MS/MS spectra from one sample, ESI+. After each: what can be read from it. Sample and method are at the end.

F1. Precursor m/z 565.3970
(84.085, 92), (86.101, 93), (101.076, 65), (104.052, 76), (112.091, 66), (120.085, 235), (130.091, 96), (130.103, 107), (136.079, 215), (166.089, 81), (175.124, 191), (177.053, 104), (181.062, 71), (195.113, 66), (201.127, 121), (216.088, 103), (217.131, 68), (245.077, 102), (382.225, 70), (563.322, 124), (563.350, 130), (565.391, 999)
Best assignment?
Unassigned. Eluted at 4.2 min.

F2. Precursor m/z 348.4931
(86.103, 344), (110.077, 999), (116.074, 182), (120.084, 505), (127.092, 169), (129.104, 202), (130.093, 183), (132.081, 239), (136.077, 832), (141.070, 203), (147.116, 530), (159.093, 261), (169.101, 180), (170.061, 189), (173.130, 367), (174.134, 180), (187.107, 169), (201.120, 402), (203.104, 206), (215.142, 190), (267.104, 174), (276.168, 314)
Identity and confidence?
Low-mass fragments fit 141.070 C11H9+, 132.081 C9H10N+. Eluted at 2.9 min.

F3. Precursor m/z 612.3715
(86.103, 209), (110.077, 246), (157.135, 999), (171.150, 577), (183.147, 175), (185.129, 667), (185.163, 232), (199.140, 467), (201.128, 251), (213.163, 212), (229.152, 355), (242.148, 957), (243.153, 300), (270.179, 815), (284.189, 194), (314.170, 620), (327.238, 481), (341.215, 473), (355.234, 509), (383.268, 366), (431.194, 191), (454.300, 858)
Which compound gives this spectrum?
Low-mass fragments fit 171.150 C9H19N2O+, 157.135 C8H17N2O+. Eluted at 4.1 min.

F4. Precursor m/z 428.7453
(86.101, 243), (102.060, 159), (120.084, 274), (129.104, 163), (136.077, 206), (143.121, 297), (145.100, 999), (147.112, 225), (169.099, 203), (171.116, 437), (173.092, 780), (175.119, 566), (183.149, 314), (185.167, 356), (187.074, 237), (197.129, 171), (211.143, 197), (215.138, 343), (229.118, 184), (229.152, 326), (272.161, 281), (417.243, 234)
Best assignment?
Low-mass fragments fit 147.112 C6H15N2O2+, 136.077 C8H10NO+. Commonly read as 136.077 (tyrosine immonium), though other structures fit. Eluted at 2.9 min.

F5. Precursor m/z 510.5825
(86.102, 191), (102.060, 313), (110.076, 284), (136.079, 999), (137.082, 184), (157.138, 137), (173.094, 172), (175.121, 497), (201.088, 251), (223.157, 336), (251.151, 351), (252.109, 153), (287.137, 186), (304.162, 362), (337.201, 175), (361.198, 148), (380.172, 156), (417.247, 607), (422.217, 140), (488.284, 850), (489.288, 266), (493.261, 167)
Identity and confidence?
Not annotated. Eluted at 3.2 min.

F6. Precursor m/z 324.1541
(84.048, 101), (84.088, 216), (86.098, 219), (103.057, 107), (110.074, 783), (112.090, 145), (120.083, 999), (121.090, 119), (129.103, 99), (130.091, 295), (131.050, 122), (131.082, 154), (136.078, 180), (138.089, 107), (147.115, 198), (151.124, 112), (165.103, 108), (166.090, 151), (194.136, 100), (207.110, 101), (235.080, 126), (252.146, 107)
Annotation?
Low-mass fragments fit 151.124 C9H15N2+, 131.082 C5H11N2O2+, 129.103 C6H13N2O+. Eluted at 2.7 min.

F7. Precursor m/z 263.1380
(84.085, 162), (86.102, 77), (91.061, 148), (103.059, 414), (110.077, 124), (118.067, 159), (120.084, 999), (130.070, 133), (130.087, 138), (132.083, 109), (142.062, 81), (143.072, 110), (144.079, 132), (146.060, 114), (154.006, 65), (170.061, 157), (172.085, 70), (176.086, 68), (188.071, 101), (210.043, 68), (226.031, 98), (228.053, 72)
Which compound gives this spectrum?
Ion formula probably C14H19N2O3+. A better scan would help confirm this. Much of the strong signal is not assigned to this ion. Eluted at 2.9 min.

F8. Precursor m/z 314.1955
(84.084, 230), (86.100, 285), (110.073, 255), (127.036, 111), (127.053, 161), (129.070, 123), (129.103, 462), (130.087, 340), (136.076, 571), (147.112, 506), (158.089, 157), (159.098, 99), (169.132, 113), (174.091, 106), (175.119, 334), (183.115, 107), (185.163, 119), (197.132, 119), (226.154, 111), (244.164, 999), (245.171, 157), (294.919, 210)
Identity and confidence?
Low-mass fragments fit 130.087 C6H12NO2+, 129.103 C6H13N2O+, 129.070 C10H9+. Eluted at 2.5 min.

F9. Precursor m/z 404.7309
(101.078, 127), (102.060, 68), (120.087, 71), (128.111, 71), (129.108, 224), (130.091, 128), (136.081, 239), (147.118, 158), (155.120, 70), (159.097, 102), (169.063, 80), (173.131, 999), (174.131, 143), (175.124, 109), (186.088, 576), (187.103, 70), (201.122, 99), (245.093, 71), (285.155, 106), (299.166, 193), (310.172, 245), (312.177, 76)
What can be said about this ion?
Low-mass fragments fit 147.118 C11H15+. Eluted at 3.0 min.

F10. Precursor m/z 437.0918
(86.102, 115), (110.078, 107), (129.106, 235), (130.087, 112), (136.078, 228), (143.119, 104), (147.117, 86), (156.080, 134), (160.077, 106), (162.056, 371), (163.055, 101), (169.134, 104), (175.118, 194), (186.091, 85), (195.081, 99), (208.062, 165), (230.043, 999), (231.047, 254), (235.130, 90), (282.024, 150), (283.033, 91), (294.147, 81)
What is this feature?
The ion is C20H18N2NaO8+. A better scan would help confirm this. Estimated probability 0.92. Eluted at 2.8 min.
Assigned peaks: m/z 130.087 C6H12NO2+ | m/z 156.080 C9H11NNa+ | m/z 160.077 C10H10NO+ | m/z 163.055 C13H7+ | m/z 195.081 C14H11O+ | m/z 208.062 C10H10NO4+ | m/z 230.043 C10H9NNaO4+ | m/z 282.024 C9H9NNaO8+ | m/z 283.033 C12H8N2NaO5+

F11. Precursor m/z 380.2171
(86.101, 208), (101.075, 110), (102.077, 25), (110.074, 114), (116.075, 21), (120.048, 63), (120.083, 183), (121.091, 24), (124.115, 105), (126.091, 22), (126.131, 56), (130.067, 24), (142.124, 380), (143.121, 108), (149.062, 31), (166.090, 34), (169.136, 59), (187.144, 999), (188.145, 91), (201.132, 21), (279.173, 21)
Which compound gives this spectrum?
Ion C19H30N3O5+, likely [M+H]+ of C19H29N3O5; structure open. Likely class: Polypeptides. Estimated probability 0.90. Eluted at 3.5 min.
Assigned peaks: m/z 187.144 C9H19N2O2+
Chance of each structure for C19H29N3O5 [M+H]+: 0.12 Thr-Leu-Phe, CC(C)CC(NC(=O)C(N)C(C)O)C(=O)NC(Cc1ccccc1)C(=O)O | 0.11 Thr-Ile-Phe, CCC(C)C(NC(=O)C(N)C(C)O)C(=O)NC(Cc1ccccc1)C(=O)O | 0.77 other

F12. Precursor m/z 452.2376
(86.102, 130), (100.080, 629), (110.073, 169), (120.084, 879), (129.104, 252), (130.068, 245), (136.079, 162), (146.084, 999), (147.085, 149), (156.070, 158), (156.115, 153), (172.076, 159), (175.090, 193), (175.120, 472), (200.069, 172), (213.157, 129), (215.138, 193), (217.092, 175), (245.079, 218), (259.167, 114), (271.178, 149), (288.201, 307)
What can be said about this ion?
Ion formula probably C22H34N3O7+. A better scan would help confirm this. Eluted at 3.6 min.

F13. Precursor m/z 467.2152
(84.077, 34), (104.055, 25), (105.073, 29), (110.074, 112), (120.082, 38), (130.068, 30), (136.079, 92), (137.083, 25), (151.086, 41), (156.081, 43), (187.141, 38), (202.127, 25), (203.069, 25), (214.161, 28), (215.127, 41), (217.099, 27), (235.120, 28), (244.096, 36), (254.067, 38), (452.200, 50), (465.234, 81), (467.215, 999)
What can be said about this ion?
Low-mass fragments fit 156.081 C11H10N+, 120.082 C8H10N+. Commonly read as 120.082 (phenylalanine immonium), though other structures fit. Eluted at 3.9 min.

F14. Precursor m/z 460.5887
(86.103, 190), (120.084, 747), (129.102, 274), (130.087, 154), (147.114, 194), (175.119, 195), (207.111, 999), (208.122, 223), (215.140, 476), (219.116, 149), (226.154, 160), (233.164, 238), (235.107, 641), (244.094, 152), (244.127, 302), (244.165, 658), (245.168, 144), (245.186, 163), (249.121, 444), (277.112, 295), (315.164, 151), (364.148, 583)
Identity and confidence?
Low-mass fragments fit 130.087 C6H12NO2+. Eluted at 4.0 min.

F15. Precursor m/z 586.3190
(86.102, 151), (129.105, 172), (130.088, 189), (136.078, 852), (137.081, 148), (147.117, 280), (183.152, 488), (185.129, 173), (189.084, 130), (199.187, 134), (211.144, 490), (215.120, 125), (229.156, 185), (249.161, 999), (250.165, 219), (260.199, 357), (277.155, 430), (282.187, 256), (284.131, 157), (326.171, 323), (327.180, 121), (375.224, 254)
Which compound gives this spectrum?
Ion formula probably C30H44N5O7+. Estimated probability 0.79. Eluted at 3.7 min.
Assigned peaks: m/z 147.117 C11H15+ | m/z 185.129 C9H17N2O2+ | m/z 211.144 C11H19N2O2+ | m/z 229.156 C11H21N2O3+ | m/z 249.161 C14H21N2O2+ | m/z 277.155 C15H21N2O3+ | m/z 282.187 C19H24NO+ | m/z 284.131 C20H16N2+• | m/z 326.171 C15H24N3O5+ | m/z 375.224 C16H31N4O6+

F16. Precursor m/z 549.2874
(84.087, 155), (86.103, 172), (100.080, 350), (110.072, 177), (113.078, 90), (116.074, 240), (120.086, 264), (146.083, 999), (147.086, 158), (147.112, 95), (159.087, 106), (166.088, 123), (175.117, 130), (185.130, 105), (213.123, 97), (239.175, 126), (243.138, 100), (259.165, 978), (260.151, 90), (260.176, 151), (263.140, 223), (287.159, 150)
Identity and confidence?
No annotation. Eluted at 3.8 min.

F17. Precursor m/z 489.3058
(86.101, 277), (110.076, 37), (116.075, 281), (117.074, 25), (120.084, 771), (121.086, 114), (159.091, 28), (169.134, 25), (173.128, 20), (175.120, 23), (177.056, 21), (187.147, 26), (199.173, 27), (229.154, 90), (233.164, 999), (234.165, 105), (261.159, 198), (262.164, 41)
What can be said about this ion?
Ion formula probably C26H41N4O5+. A better scan would help confirm this. Much of the strong signal is not assigned to this ion. Eluted at 4.1 min.

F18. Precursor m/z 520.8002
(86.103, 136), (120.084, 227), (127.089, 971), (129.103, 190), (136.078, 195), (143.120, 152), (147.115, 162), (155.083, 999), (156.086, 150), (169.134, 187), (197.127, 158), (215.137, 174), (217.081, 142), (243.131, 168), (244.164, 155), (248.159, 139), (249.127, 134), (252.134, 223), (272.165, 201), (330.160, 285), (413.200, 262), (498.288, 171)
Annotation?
Low-mass fragments fit 169.134 C9H17N2O+, 129.103 C6H13N2O+. Eluted at 3.4 min.

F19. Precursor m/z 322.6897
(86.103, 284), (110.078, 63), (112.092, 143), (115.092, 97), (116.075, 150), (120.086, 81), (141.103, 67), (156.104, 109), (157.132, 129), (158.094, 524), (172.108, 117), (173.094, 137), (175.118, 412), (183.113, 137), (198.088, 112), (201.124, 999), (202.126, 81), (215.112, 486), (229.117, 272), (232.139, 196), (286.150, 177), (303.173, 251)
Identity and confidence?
Not annotated. Eluted at 3.0 min.

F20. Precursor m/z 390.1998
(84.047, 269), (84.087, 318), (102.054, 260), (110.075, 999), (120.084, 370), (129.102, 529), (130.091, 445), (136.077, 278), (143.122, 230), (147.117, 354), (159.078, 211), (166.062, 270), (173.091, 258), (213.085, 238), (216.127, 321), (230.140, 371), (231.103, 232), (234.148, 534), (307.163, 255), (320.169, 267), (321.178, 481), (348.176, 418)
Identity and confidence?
Low-mass fragments fit 147.117 C11H15+, 136.077 C8H10NO+, 129.102 C6H13N2O+. Commonly read as 136.077 (tyrosine immonium), though other structures fit. Eluted at 2.6 min.

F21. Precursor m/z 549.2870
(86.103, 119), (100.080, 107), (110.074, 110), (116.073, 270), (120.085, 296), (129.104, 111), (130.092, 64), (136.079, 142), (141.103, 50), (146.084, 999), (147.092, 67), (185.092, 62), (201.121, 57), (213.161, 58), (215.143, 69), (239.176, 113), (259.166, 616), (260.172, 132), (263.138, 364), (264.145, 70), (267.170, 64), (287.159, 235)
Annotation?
Ion formula probably C27H41N4O8+. Estimated probability 0.63. Eluted at 3.7 min.
Assigned peaks: m/z 141.103 C7H13N2O+ | m/z 146.084 C9H10N2+• | m/z 147.092 C9H11N2+ | m/z 185.092 C8H13N2O3+ | m/z 213.161 C11H21N2O2+ | m/z 215.143 C15H19O+ | m/z 239.176 C13H23N2O2+ | m/z 259.166 C12H23N2O4+ | m/z 264.145 C11H22NO6+ | m/z 267.170 C14H23N2O3+

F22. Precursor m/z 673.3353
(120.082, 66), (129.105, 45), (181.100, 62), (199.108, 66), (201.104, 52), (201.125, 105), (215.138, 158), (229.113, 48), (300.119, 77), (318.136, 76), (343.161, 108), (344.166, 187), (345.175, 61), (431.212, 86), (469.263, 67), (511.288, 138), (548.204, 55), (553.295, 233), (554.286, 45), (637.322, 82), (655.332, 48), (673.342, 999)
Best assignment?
Ion C32H50N4NaO10+, likely [M+Na]+ of C32H50N4O10; structure open. Likely class: Carboxylic acids and derivatives. Another ion of the same compound would help confirm this. Estimated probability 0.88. Eluted at 3.9 min.
Assigned peaks: m/z 199.108 C9H15N2O3+ | m/z 201.104 C12H13N2O+ | m/z 201.125 C12H18NaO+ | m/z 215.138 C8H20N2NaO3+ | m/z 300.119 C12H18N3O6+ | m/z 431.212 C16H32N4NaO8+ | m/z 553.295 C31H41N2O7+ | m/z 655.332 C32H48N4NaO9+ (loss of H2O) | m/z 673.342 precursor

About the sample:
Organism or sample type: Mus musculus
Acquired on: maXis 4G
Material: caecum
Treatment: PLT bile acid gavage
Extract: methanol-water (7:3)
Project: Bile acids gavage experiment
Tags: bile acids, mice
